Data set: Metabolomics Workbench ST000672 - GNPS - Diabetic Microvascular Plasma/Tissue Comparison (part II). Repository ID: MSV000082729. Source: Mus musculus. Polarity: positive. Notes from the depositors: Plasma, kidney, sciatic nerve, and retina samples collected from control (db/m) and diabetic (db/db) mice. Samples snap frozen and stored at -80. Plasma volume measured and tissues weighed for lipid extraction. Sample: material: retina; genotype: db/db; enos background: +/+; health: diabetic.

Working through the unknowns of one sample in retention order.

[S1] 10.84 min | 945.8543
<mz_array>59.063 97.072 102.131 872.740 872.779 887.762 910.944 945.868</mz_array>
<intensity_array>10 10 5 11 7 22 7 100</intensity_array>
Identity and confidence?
Tentative composition C59H113N2O6+. This ion alone may not settle the call.

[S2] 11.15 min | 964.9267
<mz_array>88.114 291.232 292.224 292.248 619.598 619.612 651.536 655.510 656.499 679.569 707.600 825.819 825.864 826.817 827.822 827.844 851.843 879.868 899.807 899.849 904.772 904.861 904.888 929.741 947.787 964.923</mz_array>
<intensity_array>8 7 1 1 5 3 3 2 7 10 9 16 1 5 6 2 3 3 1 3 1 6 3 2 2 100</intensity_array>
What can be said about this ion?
Tentative composition C61H122NO6+.

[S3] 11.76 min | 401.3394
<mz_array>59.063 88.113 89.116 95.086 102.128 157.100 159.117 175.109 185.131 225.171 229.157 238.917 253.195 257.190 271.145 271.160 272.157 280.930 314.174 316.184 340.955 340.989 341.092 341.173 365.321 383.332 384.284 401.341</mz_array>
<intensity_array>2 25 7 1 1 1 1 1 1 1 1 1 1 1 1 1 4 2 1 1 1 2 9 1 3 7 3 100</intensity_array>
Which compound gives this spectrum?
Fragments with one fitting formula: 102.128 C6H16N+, 88.113 C5H14N+.

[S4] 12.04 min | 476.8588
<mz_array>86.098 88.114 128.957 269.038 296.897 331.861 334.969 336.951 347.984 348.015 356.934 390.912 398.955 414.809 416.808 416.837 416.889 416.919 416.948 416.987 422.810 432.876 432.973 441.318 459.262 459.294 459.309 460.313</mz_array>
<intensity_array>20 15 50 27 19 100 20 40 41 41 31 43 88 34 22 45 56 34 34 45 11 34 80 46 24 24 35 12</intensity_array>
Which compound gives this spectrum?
Reads as inorganic or metal-containing ion. (p = 0.65)

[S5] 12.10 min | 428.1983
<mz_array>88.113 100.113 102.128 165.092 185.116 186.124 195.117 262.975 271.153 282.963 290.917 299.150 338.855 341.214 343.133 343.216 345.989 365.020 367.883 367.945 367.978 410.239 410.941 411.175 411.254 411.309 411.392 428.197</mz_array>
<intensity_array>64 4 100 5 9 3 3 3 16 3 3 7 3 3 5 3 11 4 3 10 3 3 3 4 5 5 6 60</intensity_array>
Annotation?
Fragments with one fitting formula: 102.128 C6H16N+, 88.113 C5H14N+. Candidate ion formulas, none certain: C23H27FN3O4+ (57% of fragment height).

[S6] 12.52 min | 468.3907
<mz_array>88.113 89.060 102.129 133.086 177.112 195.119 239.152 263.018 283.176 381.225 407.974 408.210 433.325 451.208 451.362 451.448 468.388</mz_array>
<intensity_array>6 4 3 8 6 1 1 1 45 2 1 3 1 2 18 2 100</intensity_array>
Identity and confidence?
Tentatively Hexaethylene glycol monododecyl ether, CCCCCCCCCCCCOCCOCCOCCOCCOCCOCCO or a related isomer (C24H50O7, [M+NH4]+). Likely class: Organooxygen compounds. (p = 0.51).
Peak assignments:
  283.176 C12H27O7+
  451.362 C24H51O7+ (loss of NH3)
  468.388 precursor
Structure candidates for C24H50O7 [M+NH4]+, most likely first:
  Hexaethylene glycol monododecyl ether, CCCCCCCCCCCCOCCOCCOCCOCCOCCOCCO: 0.27
  CCCCCCCCCCC(C)OCCOCCOCCOCCOCCOCCO (in silico): 0.04
  CCCCCCCC(CCCC)OCCOCCOCCOCCOCCOCCO: 0.03
  none of these: 0.66

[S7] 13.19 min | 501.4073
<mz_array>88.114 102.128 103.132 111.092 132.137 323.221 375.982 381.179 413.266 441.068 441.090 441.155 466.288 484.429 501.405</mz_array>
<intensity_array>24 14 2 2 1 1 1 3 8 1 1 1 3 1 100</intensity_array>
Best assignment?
Fragments with one fitting formula: 111.092 C6H11N2+, 102.128 C6H16N+.

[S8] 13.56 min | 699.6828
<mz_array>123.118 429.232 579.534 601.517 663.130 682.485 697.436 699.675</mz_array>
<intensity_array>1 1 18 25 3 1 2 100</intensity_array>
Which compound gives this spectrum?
Reads as inorganic or metal-containing ion. (p = 0.80)

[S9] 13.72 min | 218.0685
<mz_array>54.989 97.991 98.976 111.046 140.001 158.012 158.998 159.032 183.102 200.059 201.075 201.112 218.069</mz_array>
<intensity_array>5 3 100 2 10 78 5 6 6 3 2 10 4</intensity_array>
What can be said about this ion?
Likely calcium adduct ion: CaC7H16NO4+. (p = 0.62)

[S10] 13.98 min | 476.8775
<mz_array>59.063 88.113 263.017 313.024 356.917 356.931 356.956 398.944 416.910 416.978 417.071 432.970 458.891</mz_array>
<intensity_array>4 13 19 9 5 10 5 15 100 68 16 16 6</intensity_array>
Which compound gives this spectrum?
Reads as inorganic or metal-containing ion. (p = 0.65)

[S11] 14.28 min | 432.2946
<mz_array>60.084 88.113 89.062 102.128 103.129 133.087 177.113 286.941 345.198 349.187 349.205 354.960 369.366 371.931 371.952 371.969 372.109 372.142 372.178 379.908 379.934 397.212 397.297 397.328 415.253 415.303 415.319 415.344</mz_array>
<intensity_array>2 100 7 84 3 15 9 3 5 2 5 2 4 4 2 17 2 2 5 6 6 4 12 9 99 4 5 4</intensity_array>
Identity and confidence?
Fragments with one fitting formula: 133.087 C6H13O3+, 102.128 C6H16N+.

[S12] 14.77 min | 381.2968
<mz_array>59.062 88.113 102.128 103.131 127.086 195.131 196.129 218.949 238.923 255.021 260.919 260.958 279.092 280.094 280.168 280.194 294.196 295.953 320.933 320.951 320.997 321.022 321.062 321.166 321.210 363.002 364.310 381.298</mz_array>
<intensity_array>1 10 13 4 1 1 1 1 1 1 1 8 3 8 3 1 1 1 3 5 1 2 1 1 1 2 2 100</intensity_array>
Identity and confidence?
Fragments with one fitting formula: 102.128 C6H16N+, 88.113 C5H14N+.

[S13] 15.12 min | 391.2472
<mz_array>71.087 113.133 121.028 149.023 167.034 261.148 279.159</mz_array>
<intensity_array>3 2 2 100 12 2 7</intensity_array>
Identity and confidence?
Candidate ion formulas, none certain: C23H35O5+ (87% of fragment height). The first would be C23H34O5 as [M+H]+. Under C23H35O5+: peaks explained: 279.159 C16H23O4+, 167.034 C8H7O4+, 149.023 C8H5O3+.

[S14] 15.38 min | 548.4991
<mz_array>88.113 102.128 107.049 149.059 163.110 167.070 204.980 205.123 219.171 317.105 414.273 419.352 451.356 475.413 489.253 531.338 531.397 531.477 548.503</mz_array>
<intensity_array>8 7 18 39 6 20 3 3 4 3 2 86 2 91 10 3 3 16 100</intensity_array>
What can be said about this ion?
Likely Irganox 1076, CCCCCCCCCCCCCCCCCCOC(=O)CCc1cc(C(C)(C)C)c(O)c(C(C)(C)C)c1 or a close isomer (C35H62O3, [M+NH4]+). Likely class: Fatty Acyls. (p = 0.86).
Peak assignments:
  107.049 C7H7O+
  149.059 C9H9O2+
  167.070 C9H11O3+
  419.352 C27H47O3+
  475.413 C31H55O3+ (loss of C4H11N)
  531.477 C35H63O3+ (loss of NH3)
  548.503 precursor
Structure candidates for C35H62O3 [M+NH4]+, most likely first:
  Irganox 1076, CCCCCCCCCCCCCCCCCCOC(=O)CCc1cc(C(C)(C)C)c(O)c(C(C)(C)C)c1: 0.38
  octadecyl 3-(2,3-ditert-butyl-4-hydroxyphenyl)propanoate, CCCCCCCCCCCCCCCCCCOC(=O)CCc1ccc(O)c(C(C)(C)C)c1C(C)(C)C: 0.03
  none of these: 0.59

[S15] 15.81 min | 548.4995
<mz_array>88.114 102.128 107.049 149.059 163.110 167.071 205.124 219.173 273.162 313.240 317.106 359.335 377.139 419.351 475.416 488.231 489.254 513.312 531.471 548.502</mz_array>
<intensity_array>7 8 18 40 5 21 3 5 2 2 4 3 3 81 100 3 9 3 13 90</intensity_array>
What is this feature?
Likely Irganox 1076, CCCCCCCCCCCCCCCCCCOC(=O)CCc1cc(C(C)(C)C)c(O)c(C(C)(C)C)c1 or a close isomer (C35H62O3, [M+NH4]+). Likely class: Fatty Acyls. (p = 0.86).
Peak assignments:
  107.049 C7H7O+
  149.059 C9H9O2+
  167.071 C9H11O3+
  219.173 C15H23O+
  419.351 C27H47O3+
  475.416 C31H55O3+ (loss of C4H11N)
  548.502 precursor
Structure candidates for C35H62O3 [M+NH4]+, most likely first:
  Irganox 1076, CCCCCCCCCCCCCCCCCCOC(=O)CCc1cc(C(C)(C)C)c(O)c(C(C)(C)C)c1: 0.38
  octadecyl 3-(2,3-ditert-butyl-4-hydroxyphenyl)propanoate, CCCCCCCCCCCCCCCCCCOC(=O)CCc1ccc(O)c(C(C)(C)C)c1C(C)(C)C: 0.03
  none of these: 0.59

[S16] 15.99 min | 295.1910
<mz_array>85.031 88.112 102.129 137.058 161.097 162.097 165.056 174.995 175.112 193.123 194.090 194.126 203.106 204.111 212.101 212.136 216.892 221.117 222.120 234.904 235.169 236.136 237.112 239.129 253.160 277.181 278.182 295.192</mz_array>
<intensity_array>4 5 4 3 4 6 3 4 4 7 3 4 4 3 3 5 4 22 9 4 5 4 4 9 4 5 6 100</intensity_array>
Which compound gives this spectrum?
Tentative composition C17H27O4+.

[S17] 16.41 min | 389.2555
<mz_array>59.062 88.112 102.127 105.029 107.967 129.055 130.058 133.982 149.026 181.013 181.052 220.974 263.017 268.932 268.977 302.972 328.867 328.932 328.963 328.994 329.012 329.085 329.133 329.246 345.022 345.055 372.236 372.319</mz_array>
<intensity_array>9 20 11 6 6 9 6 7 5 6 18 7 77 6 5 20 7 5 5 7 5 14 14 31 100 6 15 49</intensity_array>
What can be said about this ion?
Fragments with one fitting formula: 129.055 C6H9O3+, 102.127 C6H16N+, 88.112 C5H14N+.

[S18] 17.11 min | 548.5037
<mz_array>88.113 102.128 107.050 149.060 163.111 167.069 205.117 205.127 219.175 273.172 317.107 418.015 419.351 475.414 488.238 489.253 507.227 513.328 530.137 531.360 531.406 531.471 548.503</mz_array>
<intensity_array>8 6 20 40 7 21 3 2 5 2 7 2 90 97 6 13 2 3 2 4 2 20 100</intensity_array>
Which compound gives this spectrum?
Likely Irganox 1076, CCCCCCCCCCCCCCCCCCOC(=O)CCc1cc(C(C)(C)C)c(O)c(C(C)(C)C)c1 or a close isomer (C35H62O3, [M+NH4]+). Likely class: Fatty Acyls. (p = 0.85).
Peak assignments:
  107.050 C7H7O+
  149.060 C9H9O2+
  163.111 C11H15O+
  219.175 C15H23O+
  419.351 C27H47O3+
  475.414 C31H55O3+ (loss of C4H11N)
  548.503 precursor
Structure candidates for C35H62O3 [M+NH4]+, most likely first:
  Irganox 1076, CCCCCCCCCCCCCCCCCCOC(=O)CCc1cc(C(C)(C)C)c(O)c(C(C)(C)C)c1: 0.38
  octadecyl 3-(2,3-ditert-butyl-4-hydroxyphenyl)propanoate, CCCCCCCCCCCCCCCCCCOC(=O)CCc1ccc(O)c(C(C)(C)C)c1C(C)(C)C: 0.03
  none of these: 0.59

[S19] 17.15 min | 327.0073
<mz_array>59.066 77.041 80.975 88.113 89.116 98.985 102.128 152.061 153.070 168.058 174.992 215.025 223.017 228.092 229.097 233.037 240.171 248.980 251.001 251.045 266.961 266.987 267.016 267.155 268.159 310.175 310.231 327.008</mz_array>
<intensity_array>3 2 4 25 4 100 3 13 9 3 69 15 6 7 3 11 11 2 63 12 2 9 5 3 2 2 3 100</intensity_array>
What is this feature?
Tentative composition C9H19Cl3O4P+. The call may need more than this one scan.
